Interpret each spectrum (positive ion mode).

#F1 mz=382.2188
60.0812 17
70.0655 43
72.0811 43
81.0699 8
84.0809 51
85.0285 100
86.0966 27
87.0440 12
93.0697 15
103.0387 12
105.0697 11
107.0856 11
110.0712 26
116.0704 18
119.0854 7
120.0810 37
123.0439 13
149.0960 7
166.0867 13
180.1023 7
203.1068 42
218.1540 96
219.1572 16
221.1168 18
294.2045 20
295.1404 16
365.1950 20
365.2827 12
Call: By mass alone: 120.0810 C8H10N+, 119.0854 C9H11+, 116.0704 C5H10NO2+, 107.0856 C8H11+, 105.0697 C8H9+, 103.0387 C4H7O3+, 93.0697 C7H9+, 87.0440 C4H7O2+, 86.0966 C5H12N+, 85.0285 C4H5O2+, 84.0809 C5H10N+, 81.0699 C6H9+, 72.0811 C4H10N+, 70.0655 C4H8N+, 60.0812 C3H10N+. Possible markers: 120.0810 (phenylalanine immonium), 86.0966 (leucine or isoleucine immonium), 85.0285 (the acylcarnitine marker). Retention time: 2.7 min.

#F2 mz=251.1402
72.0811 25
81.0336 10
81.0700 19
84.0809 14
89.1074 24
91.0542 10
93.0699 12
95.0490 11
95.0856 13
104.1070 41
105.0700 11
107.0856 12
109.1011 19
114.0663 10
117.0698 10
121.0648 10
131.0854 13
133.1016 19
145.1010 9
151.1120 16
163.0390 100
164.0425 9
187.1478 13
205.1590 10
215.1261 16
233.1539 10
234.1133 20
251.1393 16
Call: Neutral losses: NH3 to 234.1133. Tentative formulas, best first: C13H19N2O3+ (score 0.55, explains 91%). If right, neutral C13H18N2O3, [M+H]+. Under C13H19N2O3+: fragments: 234.1133 C13H16NO3+, 163.0390 C9H7O3+, 151.1120 C10H15O+, 145.1010 C11H13+, 133.1016 C10H13+, 131.0854 C10H11+, 121.0648 C8H9O+, 117.0698 C9H9+, 109.1011 C8H13+, 107.0856 C8H11+, 105.0700 C8H9+, 104.1070 C5H14NO+, 95.0856 C7H11+, 95.0490 C6H7O+, 93.0699 C7H9+, 91.0542 C7H7+, 89.1074 C4H13N2+, 84.0809 C5H10N+, 81.0700 C6H9+, 81.0336 C5H5O+, 72.0811 C4H10N+. Retention time: 2.7 min.

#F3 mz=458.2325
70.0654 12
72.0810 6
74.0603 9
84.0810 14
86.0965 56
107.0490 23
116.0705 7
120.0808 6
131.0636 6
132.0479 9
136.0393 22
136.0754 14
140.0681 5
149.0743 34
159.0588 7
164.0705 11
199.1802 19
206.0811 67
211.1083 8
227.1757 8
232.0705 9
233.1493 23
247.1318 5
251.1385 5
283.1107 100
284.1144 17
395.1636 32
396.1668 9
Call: By mass alone: 120.0808 C8H10N+, 116.0705 C5H10NO2+, 86.0965 C5H12N+, 84.0810 C5H10N+, 74.0603 C3H8NO+, 72.0810 C4H10N+, 70.0654 C4H8N+. Possible markers: 86.0965 (leucine or isoleucine immonium). Retention time: 2.7 min.

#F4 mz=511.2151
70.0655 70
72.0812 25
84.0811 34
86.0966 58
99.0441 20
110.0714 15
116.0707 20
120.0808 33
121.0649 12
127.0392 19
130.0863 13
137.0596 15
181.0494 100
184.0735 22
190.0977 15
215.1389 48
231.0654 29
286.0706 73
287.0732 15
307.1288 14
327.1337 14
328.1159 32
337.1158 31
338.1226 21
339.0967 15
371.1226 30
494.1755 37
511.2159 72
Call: By mass alone: 120.0808 C8H10N+, 116.0707 C5H10NO2+, 86.0966 C5H12N+, 84.0811 C5H10N+, 72.0812 C4H10N+, 70.0655 C4H8N+. Possible markers: 120.0808 (phenylalanine immonium), 84.0811 (lysine or pipecolate immonium), 70.0655 (proline immonium). Retention time: 2.8 min.

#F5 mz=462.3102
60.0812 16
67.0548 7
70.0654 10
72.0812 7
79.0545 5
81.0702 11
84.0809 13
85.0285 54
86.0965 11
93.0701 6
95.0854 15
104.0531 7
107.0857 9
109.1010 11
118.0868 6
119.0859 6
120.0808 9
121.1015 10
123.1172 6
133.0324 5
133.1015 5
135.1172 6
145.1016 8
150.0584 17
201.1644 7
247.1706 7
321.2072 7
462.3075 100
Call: By mass alone: 145.1016 C11H13+, 135.1172 C10H15+, 133.1015 C10H13+, 123.1172 C9H15+, 121.1015 C9H13+, 120.0808 C8H10N+, 119.0859 C9H11+, 118.0868 C5H12NO2+, 109.1010 C8H13+, 107.0857 C8H11+, 95.0854 C7H11+, 93.0701 C7H9+, 86.0965 C5H12N+, 85.0285 C4H5O2+, 84.0809 C5H10N+, 81.0702 C6H9+, 79.0545 C6H7+, 72.0812 C4H10N+, 70.0654 C4H8N+, 67.0548 C5H7+, 60.0812 C3H10N+. Possible markers: 120.0808 (phenylalanine immonium), 86.0965 (leucine or isoleucine immonium), 85.0285 (the acylcarnitine marker). Retention time: 2.8 min.

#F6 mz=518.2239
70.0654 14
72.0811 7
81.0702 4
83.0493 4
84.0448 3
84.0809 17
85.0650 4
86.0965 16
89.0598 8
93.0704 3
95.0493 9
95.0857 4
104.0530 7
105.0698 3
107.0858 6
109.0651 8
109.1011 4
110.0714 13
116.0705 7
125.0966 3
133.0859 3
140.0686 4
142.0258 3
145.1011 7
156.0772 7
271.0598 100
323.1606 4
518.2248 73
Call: By mass alone: 145.1011 C11H13+, 116.0705 C5H10NO2+, 109.0651 C7H9O+, 107.0858 C8H11+, 89.0598 C4H9O2+, 86.0965 C5H12N+, 84.0809 C5H10N+, 72.0811 C4H10N+, 70.0654 C4H8N+. Possible markers: 86.0965 (leucine or isoleucine immonium), 84.0809 (lysine or pipecolate immonium). Retention time: 2.9 min.

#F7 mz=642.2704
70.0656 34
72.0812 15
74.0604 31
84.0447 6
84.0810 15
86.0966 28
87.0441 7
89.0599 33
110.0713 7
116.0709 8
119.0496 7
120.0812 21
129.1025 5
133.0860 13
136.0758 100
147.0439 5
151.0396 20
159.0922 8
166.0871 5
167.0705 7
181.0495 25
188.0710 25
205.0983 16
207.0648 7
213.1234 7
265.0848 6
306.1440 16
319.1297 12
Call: By mass alone: 166.0871 C9H12NO2+, 120.0812 C8H10N+, 116.0709 C5H10NO2+, 89.0599 C4H9O2+, 87.0441 C4H7O2+, 86.0966 C5H12N+, 84.0810 C5H10N+, 84.0447 C4H6NO+, 74.0604 C3H8NO+, 72.0812 C4H10N+, 70.0656 C4H8N+. Possible markers: 120.0812 (phenylalanine immonium), 89.0599 (polyethylene glycol unit), 86.0966 (leucine or isoleucine immonium). Tentative formulas, best first: C25H44N3O16+ (score 0.16, explains 100%). Retention time: 2.9 min.

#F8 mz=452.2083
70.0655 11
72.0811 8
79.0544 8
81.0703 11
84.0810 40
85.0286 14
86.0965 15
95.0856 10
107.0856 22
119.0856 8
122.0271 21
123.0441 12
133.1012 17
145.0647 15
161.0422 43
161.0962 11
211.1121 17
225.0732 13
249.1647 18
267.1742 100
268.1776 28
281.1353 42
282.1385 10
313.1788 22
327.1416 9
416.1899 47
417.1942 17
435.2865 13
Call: By mass alone: 133.1012 C10H13+, 119.0856 C9H11+, 107.0856 C8H11+, 95.0856 C7H11+, 86.0965 C5H12N+, 85.0286 C4H5O2+, 84.0810 C5H10N+, 81.0703 C6H9+, 79.0544 C6H7+, 72.0811 C4H10N+, 70.0655 C4H8N+. Possible markers: 84.0810 (lysine or pipecolate immonium). Retention time: 3.0 min.

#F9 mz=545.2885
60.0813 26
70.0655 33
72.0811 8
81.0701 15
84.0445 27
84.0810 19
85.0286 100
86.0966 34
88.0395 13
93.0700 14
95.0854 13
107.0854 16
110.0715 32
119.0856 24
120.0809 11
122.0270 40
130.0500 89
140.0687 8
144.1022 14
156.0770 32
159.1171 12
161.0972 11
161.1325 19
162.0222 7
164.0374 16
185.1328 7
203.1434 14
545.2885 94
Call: By mass alone: 161.1325 C12H17+, 159.1171 C12H15+, 144.1022 C7H14NO2+, 130.0500 C5H8NO3+, 120.0809 C8H10N+, 119.0856 C9H11+, 107.0854 C8H11+, 95.0854 C7H11+, 93.0700 C7H9+, 88.0395 C3H6NO2+, 86.0966 C5H12N+, 85.0286 C4H5O2+, 84.0810 C5H10N+, 84.0445 C4H6NO+, 81.0701 C6H9+, 72.0811 C4H10N+, 70.0655 C4H8N+, 60.0813 C3H10N+. Possible markers: 86.0966 (leucine or isoleucine immonium), 85.0286 (the acylcarnitine marker), 84.0810 (lysine or pipecolate immonium). Retention time: 3.0 min.

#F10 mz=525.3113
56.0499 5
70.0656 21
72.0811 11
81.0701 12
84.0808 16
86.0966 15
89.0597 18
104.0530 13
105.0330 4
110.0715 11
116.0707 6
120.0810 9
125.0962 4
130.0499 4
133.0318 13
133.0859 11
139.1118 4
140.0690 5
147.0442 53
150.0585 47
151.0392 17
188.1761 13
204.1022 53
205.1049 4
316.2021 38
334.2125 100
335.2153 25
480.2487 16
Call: By mass alone: 120.0810 C8H10N+, 116.0707 C5H10NO2+, 89.0597 C4H9O2+, 86.0966 C5H12N+, 84.0808 C5H10N+, 81.0701 C6H9+, 72.0811 C4H10N+, 70.0656 C4H8N+. Possible markers: 89.0597 (polyethylene glycol unit), 84.0808 (lysine or pipecolate immonium), 70.0656 (proline immonium). Retention time: 3.0 min.

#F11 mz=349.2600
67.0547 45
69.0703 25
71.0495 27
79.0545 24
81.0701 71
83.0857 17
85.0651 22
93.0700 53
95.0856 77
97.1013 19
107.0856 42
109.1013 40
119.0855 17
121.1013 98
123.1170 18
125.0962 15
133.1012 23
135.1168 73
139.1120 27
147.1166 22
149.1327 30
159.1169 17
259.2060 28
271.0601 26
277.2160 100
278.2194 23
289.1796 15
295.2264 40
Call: By mass alone: 159.1169 C12H15+, 149.1327 C11H17+, 147.1166 C11H15+, 139.1120 C9H15O+, 135.1168 C10H15+, 133.1012 C10H13+, 123.1170 C9H15+, 121.1013 C9H13+, 119.0855 C9H11+, 109.1013 C8H13+, 107.0856 C8H11+, 97.1013 C7H13+, 95.0856 C7H11+, 93.0700 C7H9+, 85.0651 C5H9O+, 83.0857 C6H11+, 81.0701 C6H9+, 79.0545 C6H7+, 71.0495 C4H7O+, 69.0703 C5H9+, 67.0547 C5H7+. Retention time: 3.0 min.

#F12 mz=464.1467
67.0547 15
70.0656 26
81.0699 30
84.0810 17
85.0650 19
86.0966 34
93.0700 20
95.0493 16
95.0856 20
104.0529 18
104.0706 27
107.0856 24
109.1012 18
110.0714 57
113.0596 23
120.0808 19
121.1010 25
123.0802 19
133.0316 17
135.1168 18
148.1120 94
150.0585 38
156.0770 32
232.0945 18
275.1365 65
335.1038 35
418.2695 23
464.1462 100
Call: Ion formula probably C24H27KNO6+. This ion alone may not settle the call. Estimated probability 0.76. Retention time: 3.1 min.
Fragment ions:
67.0547 = C5H7+
70.0656 = C4H8N+
81.0699 = C6H9+
84.0810 = C5H10N+
85.0650 = C5H9O+
86.0966 = C5H12N+
93.0700 = C7H9+
95.0493 = C6H7O+
95.0856 = C7H11+
104.0706 = C4H10NO2+
107.0856 = C8H11+
109.1012 = C8H13+
113.0596 = C6H9O2+
120.0808 = C8H10N+
121.1010 = C9H13+
123.0802 = C8H11O+
135.1168 = C10H15+
148.1120 = C10H14N+
232.0945 = C8H19KNO4+
335.1038 = C19H20KO3+
464.1462 = precursor

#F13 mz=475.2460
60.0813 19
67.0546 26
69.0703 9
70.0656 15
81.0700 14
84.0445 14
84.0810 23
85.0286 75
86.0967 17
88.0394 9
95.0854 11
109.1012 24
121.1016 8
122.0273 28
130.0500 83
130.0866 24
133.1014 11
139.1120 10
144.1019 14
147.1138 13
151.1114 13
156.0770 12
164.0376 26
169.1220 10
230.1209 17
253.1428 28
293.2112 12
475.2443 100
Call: Likely formula C22H38N2O7S ([M+H]+, ion C22H39N2O7S+). Estimated probability 0.77. Retention time: 3.1 min.
Fragment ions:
60.0813 = C3H10N+
67.0546 = C5H7+
69.0703 = C5H9+
70.0656 = C4H8N+
81.0700 = C6H9+
84.0445 = C4H6NO+
84.0810 = C5H10N+
85.0286 = C4H5O2+
86.0967 = C5H12N+
88.0394 = C3H6NO2+
95.0854 = C7H11+
109.1012 = C8H13+
121.1016 = C9H13+
122.0273 = C3H8NO2S+
130.0500 = C5H8NO3+
130.0866 = C6H12NO2+
133.1014 = C10H13+
139.1120 = C9H15O+
144.1019 = C7H14NO2+
147.1138 = C6H15N2O2+
151.1114 = C10H15O+
164.0376 = C5H10NO3S+
169.1220 = C10H17O2+
230.1209 = C11H20NO2S+
253.1428 = C14H21O4+
293.2112 = C18H29O3+
475.2443 = precursor
Ranked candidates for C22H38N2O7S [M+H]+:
0.11 CCCCCC=CC(CC(=O)OC(CC(=O)[O-])C[N+](C)(C)C)SCC(NC(C)=O)C(=O)O (in silico)
0.05 CCCCCC=CC(CC(=O)OC(CCC(=O)[O-])[N+](C)(C)C)SCC(NC(C)=O)C(=O)O (in silico)
0.84 not listed

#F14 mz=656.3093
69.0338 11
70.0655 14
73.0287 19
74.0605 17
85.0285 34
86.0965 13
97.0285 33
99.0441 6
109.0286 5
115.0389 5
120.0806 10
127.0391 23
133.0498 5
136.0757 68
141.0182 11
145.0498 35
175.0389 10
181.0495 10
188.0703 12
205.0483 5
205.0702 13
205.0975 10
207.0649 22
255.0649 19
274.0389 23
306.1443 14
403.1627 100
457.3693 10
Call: By mass alone: 120.0806 C8H10N+, 86.0965 C5H12N+, 85.0285 C4H5O2+, 74.0605 C3H8NO+, 73.0287 C3H5O2+, 70.0655 C4H8N+, 69.0338 C4H5O+. Tentative formulas, best first: C32H50NO11S+ (score 0.33, explains 100%). Retention time: 3.1 min.

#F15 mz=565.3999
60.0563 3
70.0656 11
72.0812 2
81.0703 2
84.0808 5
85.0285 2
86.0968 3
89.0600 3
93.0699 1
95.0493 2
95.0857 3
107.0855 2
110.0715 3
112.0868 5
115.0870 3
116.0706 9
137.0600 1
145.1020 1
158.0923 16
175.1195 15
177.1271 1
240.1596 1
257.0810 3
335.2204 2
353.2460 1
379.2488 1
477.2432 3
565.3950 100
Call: Likely Arg-CA, CC(CCC(=O)NC(CCCNC(=N)N)C(=O)O)C1CCC2C3C(O)CC4CC(O)CCC4(C)C3CC(O)C12C or a close isomer (C30H52N4O6, [M+H]+). Class: Steroids and steroid derivatives. Estimated probability 0.86. Retention time: 3.1 min.
Fragment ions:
70.0656 = C4H8N+
72.0812 = C4H10N+
81.0703 = C6H9+
84.0808 = C5H10N+
85.0285 = C4H5O2+
86.0968 = C5H12N+
93.0699 = C7H9+
95.0493 = C6H7O+
95.0857 = C7H11+
107.0855 = C8H11+
110.0715 = C5H8N3+
112.0868 = C5H10N3+
115.0870 = C5H11N2O+
116.0706 = C5H10NO2+
137.0600 = C8H9O2+
145.1020 = C11H13+
158.0923 = C6H12N3O2+
175.1195 = C6H15N4O2+
177.1271 = C12H17O+
240.1596 = C13H22NO3+
379.2488 = C22H35O5+
565.3950 = precursor

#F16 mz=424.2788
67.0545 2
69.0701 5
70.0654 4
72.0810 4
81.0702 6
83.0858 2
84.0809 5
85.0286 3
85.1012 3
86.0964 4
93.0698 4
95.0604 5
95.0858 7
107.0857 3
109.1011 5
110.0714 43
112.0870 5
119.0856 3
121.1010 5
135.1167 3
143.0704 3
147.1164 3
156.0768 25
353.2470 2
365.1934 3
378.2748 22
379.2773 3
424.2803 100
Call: Neutral losses: CH2O2 to 378.2748. By mass alone: 147.1164 C11H15+, 135.1167 C10H15+, 121.1010 C9H13+, 119.0856 C9H11+, 109.1011 C8H13+, 107.0857 C8H11+, 95.0858 C7H11+, 95.0604 C5H7N2+, 93.0698 C7H9+, 86.0964 C5H12N+, 85.1012 C6H13+, 85.0286 C4H5O2+, 84.0809 C5H10N+, 81.0702 C6H9+, 72.0810 C4H10N+, 70.0654 C4H8N+, 69.0701 C5H9+. Tentative formulas, best first: C22H38N3O5+ (score 0.48, explains 100%). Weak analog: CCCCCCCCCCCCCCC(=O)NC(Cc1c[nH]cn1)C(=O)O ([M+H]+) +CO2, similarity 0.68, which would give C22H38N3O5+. Retention time: 3.2 min.

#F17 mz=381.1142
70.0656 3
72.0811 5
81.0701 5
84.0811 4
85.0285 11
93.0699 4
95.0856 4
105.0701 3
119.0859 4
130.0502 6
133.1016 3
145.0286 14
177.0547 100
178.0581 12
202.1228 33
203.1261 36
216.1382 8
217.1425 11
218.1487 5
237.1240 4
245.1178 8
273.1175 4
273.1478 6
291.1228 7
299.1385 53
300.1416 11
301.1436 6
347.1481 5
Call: By mass alone: 130.0502 C5H8NO3+, 85.0285 C4H5O2+. Retention time: 3.2 min.

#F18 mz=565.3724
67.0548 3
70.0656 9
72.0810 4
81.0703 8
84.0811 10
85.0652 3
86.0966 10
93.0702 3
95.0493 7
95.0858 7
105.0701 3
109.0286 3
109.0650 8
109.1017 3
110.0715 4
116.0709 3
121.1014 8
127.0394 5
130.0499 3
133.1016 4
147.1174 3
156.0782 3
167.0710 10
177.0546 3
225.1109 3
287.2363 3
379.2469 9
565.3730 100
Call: By mass alone: 147.1174 C11H15+, 133.1016 C10H13+, 130.0499 C5H8NO3+, 127.0394 C6H7O3+, 121.1014 C9H13+, 116.0709 C5H10NO2+, 109.1017 C8H13+, 109.0650 C7H9O+, 109.0286 C6H5O2+, 105.0701 C8H9+, 95.0858 C7H11+, 95.0493 C6H7O+, 93.0702 C7H9+, 86.0966 C5H12N+, 85.0652 C5H9O+, 84.0811 C5H10N+, 81.0703 C6H9+, 72.0810 C4H10N+, 70.0656 C4H8N+, 67.0548 C5H7+. Possible markers: 86.0966 (leucine or isoleucine immonium), 84.0811 (lysine or pipecolate immonium), 70.0656 (proline immonium). Retention time: 3.2 min.

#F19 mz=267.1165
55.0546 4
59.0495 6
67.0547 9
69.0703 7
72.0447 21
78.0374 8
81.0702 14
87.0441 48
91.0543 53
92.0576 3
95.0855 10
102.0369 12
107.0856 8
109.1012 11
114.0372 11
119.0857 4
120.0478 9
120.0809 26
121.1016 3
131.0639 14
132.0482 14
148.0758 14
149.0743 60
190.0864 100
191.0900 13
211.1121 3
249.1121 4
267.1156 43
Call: Tentatively 3-[(2-phenylacetyl)amino]-N-(2-sulfanylethyl)propanamide, O=C(CCNC(=O)Cc1ccccc1)NCCS (C13H18N2O2S, [M+H]+). Estimated probability 0.61. Retention time: 3.3 min.
Fragment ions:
59.0495 = C3H7O+
67.0547 = C5H7+
69.0703 = C5H9+
72.0447 = C3H6NO+
78.0374 = C2H8NS+
81.0702 = C6H9+
87.0441 = C4H7O2+
91.0543 = C7H7+
95.0855 = C7H11+
102.0369 = C4H8NS+
107.0856 = C8H11+
109.1012 = C8H13+
114.0372 = C5H8NS+
120.0478 = C4H10NOS+
120.0809 = C8H10N+
131.0639 = C5H11N2S+
132.0482 = C5H10NOS+
148.0758 = C9H10NO+
149.0743 = C5H13N2OS+
190.0864 = C11H12NO2+ loss of C2H7NS
267.1156 = precursor
Ranked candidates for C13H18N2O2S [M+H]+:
0.61 3-[(2-phenylacetyl)amino]-N-(2-sulfanylethyl)propanamide, O=C(CCNC(=O)Cc1ccccc1)NCCS
0.39 not listed

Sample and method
Source: Mus musculus
Instrument: Q Exactive
Preparation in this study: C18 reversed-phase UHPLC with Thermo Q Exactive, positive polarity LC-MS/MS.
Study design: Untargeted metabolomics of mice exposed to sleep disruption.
Strain: C57BL/6N
Treatment: sleep disruption (group not specified)
Method: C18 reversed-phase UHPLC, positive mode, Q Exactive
Data set: ONR MouseStudy
Tags: Sleep disruption
